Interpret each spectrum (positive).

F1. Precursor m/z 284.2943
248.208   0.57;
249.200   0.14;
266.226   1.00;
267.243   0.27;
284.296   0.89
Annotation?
Best ion formula, uncertain: C18H38NO+. Much of the strong signal is not assigned to this ion. Retention 1920 s.

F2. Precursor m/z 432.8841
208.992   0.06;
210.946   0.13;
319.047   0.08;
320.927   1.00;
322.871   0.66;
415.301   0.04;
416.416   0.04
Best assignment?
Likely inorganic or metal-containing ion. (p = 0.80). Retention 1918 s.

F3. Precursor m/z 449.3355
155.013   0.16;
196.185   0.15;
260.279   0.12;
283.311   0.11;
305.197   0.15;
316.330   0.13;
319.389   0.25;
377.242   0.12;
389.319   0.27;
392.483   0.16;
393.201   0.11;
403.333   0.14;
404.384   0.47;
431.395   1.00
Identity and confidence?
Best ion formula, uncertain: C26H45N2O4+. Retention 1903 s.

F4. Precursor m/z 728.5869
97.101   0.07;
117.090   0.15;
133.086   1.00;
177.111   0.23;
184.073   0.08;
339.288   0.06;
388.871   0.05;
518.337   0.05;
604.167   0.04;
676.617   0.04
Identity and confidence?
Tentatively CCCCCCCCCCCCCCCCCCOCCOCCOCCOCCOCCOCCOCCOCCOCCOCCO or a related isomer (C38H78O11, [M+NH4]+). (p = 0.60). Retention 1908 s.
Ranked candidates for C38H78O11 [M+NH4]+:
60% CCCCCCCCCCCCCCCCCCOCCOCCOCCOCCOCCOCCOCCOCCOCCOCCO
40% something else
Assigned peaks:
97.101 C7H13+
117.090 C6H13O2+
339.288 C21H39O3+

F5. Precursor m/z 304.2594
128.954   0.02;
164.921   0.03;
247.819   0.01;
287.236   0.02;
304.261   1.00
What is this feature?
The ion is C18H35NNaO+. This ion alone may not settle the call. Retention 1904 s.

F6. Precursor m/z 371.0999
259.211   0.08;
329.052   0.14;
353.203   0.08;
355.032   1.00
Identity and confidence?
Likely siloxane background ion. This scan alone may not settle the call. (p = 0.93). Retention 1907 s.

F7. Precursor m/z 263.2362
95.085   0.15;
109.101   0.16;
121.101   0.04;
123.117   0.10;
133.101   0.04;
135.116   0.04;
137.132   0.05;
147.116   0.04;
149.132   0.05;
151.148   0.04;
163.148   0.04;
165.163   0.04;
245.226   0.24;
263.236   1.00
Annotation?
Probably FA 18:2, C18H32O2, as [M+H-H2O]+. (p = 0.71). Retention 1907 s.
Assigned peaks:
95.085 C7H11+
109.101 C8H13+
121.101 C9H13+
123.117 C9H15+
133.101 C10H13+
135.116 C10H15+
137.132 C10H17+
147.116 C11H15+
149.132 C11H17+
151.148 C11H19+
163.148 C12H19+
165.163 C12H21+ (C6H10O lost)
245.226 C18H29+ (H2O lost)
263.236 precursor

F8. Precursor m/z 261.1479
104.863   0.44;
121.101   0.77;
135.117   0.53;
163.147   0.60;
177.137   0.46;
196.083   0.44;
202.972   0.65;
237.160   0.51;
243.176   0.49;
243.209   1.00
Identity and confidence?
Best ion formula, uncertain: C16H21O3+. This scan alone may not settle the call. Retention 1900 s.

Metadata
Source: Mus musculus
Mass spectrometer: LTQ Orbitrap Velos
Study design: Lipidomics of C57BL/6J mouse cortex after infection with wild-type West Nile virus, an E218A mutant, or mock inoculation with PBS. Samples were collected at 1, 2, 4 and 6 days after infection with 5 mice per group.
Run details: method: LC-MS/MS lipidomics, positive mode, C18 150 mm; extract: MPLEx chloroform/methanol, lipid phase; material: brain cortex; treatment: West Nile virus E218A mutant; strain: C57BL/6J; time: 2 days
Study: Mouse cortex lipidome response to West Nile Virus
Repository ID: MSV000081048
